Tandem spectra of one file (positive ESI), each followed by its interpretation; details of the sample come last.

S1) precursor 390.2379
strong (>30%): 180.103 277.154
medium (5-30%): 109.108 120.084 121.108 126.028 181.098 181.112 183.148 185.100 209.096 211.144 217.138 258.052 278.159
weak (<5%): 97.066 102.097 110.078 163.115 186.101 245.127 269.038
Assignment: Tentative composition C21H32N3O4+. Retention time: 3.7 min.
Peak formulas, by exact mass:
277.154 C15H21N2O3+ (loss of C6H11NO)
211.144 C11H19N2O2+ (loss of C10H13NO2)
181.098 C9H13N2O2+
180.103 C10H14NO2+
97.066 C6H9O+

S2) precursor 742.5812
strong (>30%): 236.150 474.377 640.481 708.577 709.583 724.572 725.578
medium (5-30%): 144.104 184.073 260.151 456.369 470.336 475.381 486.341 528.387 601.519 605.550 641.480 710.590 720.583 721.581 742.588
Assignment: Tentative composition C42H80NO9+. Retention time: 8.9 min.
Peak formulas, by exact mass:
742.588 C42H80NO9+ (precursor)
725.578 C42H79NO8+•
724.572 C42H78NO8+ (loss of H2O)
640.481 C36H66NO8+ (loss of C6H14O)
605.550 C39H73O4+ (loss of C3H7NO5)
601.519 C39H69O4+ (loss of C3H11NO5)
486.341 C26H48NO7+
470.336 C22H48NO9+
456.369 C26H50NO5+
260.151 C12H22NO5+
236.150 C10H22NO5+
144.104 C7H14NO2+

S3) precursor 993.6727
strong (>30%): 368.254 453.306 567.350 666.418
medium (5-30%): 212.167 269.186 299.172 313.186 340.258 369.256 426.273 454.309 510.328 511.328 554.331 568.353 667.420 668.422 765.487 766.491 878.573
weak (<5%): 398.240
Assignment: C49H89N10O11+; most likely C49H88N10O11 as [M+H]+. No structure assigned. Retention time: 7.5 min.
Peak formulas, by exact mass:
878.573 C43H76N9O10+ (loss of C6H13NO)
212.167 C12H22NO2+

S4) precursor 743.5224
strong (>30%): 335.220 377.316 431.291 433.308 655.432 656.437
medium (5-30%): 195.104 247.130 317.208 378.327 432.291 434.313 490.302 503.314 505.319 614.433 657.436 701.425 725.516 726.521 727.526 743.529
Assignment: Losses from the precursor: H2O to 725.516. No formula scored well. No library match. Retention time: 9.9 min.

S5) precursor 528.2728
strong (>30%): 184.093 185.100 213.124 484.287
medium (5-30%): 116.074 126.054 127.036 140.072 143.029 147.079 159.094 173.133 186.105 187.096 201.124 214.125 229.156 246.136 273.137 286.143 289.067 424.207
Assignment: Losses from the precursor: CO2 to 484.287. By mass alone: 140.072 C7H10NO2+. Ranked ion formulas (unconfirmed): C25H42N3O7S+ (score 0.08, explains 93%). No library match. Retention time: 3.4 min.

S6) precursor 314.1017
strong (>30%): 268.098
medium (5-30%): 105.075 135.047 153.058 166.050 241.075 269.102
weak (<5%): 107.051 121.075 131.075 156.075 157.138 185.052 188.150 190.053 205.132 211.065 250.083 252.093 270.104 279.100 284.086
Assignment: C17H16NO5+; most likely C17H15NO5 as [M+H]+. No structure assigned. Retention time: 3.6 min.
Peak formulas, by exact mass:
268.098 C16H14NO3+ (loss of CH2O2)
166.050 C8H8NO3+ (loss of C9H8O2)
107.051 C7H7O+

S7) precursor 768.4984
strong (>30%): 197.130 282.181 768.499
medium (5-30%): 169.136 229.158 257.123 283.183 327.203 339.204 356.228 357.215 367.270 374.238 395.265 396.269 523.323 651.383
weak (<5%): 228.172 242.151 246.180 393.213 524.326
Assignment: Tentative composition C36H66N9O9+. Retention time: 7.0 min.
Peak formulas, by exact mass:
768.499 C36H66N9O9+ (precursor)
651.383 C30H51N8O8+ (loss of C6H15NO)
242.151 C11H20N3O3+
228.172 C11H22N3O2+
197.130 C10H17N2O2+
169.136 C9H17N2O+

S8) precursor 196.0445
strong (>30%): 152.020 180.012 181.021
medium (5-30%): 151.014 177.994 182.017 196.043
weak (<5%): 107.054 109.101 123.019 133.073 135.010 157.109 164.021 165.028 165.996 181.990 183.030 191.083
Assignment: C9H10NO2S+; most likely C9H9NO2S as [M+H]+. No structure assigned. Retention time: 4.0 min.
Peak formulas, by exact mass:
196.043 C9H10NO2S+ (precursor)
181.021 C8H7NO2S+•
180.012 C8H6NO2S+ (loss of CH4)
165.996 C7H4NO2S+ (loss of C2H6)

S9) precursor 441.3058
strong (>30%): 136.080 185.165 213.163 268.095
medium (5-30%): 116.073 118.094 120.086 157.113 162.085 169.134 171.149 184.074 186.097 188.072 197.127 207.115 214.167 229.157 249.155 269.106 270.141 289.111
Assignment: Tentative composition C22H41N4O5+. This spectrum alone may not be enough to confirm it. Retention time: 3.4 min.
Peak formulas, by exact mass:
249.155 C9H21N4O4+ (loss of C13H20O)
229.157 C11H21N2O3+
213.163 C11H21N2O2+
207.115 C11H15N2O2+
197.127 C5H17N4O4+
188.072 C11H10NO2+
185.165 C10H21N2O+
171.149 C9H19N2O+
169.134 C9H17N2O+

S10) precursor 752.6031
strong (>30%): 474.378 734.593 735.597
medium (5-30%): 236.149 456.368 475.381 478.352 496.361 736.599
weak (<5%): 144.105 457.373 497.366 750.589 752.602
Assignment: Tentative composition C44H82NO8+. A better scan would help confirm this. Retention time: 9.2 min.

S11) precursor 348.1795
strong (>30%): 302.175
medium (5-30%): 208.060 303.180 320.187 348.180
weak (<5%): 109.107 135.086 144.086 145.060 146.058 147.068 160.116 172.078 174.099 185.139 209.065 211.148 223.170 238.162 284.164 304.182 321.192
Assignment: Losses from the precursor: CO to 320.187, CH2O2 to 302.175. No formula scored well. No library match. Retention time: 4.2 min.

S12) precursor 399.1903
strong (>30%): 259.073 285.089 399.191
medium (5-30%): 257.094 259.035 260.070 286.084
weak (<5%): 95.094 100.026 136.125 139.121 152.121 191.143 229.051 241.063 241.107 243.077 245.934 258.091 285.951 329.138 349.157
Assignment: Tentative composition C22H27N2O5+. Retention time: 4.9 min.
Peak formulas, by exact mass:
399.191 C22H27N2O5+ (precursor)
285.089 C15H13N2O4+ (loss of C7H14O)
260.070 C14H12O5+•
259.073 C13H11N2O4+ (loss of C9H16O)
259.035 C12H7N2O5+ (loss of C10H20)
257.094 C14H13N2O3+ (loss of C8H14O2)

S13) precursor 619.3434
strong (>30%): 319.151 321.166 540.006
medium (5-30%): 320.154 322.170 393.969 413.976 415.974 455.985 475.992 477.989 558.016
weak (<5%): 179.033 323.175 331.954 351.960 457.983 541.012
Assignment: Tentative composition C32H52NaO10+. Retention time: 3.9 min.
Peak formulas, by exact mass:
321.166 C25H21+

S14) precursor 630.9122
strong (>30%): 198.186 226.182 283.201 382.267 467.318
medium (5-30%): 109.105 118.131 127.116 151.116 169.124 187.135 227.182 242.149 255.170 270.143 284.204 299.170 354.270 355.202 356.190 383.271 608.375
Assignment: By mass alone: 169.124 C10H17O2+. No formula scored well. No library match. Retention time: 7.1 min.

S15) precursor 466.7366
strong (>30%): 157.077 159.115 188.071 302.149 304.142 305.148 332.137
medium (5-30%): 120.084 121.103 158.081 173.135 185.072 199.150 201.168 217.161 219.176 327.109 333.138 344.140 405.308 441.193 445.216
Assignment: By mass alone: 173.135 C13H17+, 157.077 C10H9N2+, 121.103 C9H13+. No formula scored well. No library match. Retention time: 4.5 min.

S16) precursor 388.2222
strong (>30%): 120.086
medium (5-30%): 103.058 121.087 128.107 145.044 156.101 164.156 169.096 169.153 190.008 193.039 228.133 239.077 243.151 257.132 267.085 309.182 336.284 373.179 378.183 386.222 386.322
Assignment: Tentative composition C21H30N3O4+. Much of the strong signal is not assigned to this ion. Retention time: 5.1 min.

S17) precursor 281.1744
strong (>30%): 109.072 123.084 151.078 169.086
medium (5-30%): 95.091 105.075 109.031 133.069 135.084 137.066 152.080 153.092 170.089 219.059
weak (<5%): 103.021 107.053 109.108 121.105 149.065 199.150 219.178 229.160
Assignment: C16H25O4+; most likely C16H24O4 as [M+H]+. No structure assigned. Much of the strong signal is not assigned to this ion. Retention time: 4.7 min.

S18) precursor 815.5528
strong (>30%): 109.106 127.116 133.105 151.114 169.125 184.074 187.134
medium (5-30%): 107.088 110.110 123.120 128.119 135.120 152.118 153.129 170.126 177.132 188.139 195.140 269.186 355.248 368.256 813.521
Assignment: Tentative composition C43H80N2O10P+. Much of the strong signal is not assigned to this ion. Retention time: 7.6 min.

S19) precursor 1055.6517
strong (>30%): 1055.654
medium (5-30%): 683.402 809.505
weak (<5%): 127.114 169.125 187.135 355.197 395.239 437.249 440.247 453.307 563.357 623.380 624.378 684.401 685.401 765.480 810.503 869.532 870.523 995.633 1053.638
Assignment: Losses from the precursor: C2H4O2 to 995.633. By mass alone: 127.114 C8H15O+. No formula scored well. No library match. Retention time: 7.9 min.

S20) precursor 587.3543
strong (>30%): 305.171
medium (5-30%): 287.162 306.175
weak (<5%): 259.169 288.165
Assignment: Ion formula C32H52NaO8+; adduct and structure open. Another ion of the same compound would help confirm this. Retention time: 4.3 min.

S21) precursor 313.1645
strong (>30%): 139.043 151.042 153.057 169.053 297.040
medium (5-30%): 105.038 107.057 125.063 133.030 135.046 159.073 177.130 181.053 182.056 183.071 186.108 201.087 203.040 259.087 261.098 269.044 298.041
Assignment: C16H25O6+; most likely C16H24O6 as [M+H]+. No structure assigned. Much of the strong signal is not assigned to this ion. Retention time: 3.9 min.

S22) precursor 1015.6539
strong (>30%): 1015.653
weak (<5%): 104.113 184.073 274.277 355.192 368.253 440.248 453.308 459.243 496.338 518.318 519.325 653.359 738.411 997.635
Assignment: Tentative composition C49H88N10NaO11+. Another ion of the same compound would help confirm this. Retention time: 6.0 min.
Peak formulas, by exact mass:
1015.653 C49H88N10NaO11+ (precursor)
274.277 C16H36NO2+
184.073 C7H10N3O3+

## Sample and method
Organism: Trachymyrmex septentrionalis fungus garden with Trichoderma
Acquired on: impact
Material: fungus garden
Treatment: Trichoderma sp. JKS1879
Extract: dichloromethane-methanol 2:1
Data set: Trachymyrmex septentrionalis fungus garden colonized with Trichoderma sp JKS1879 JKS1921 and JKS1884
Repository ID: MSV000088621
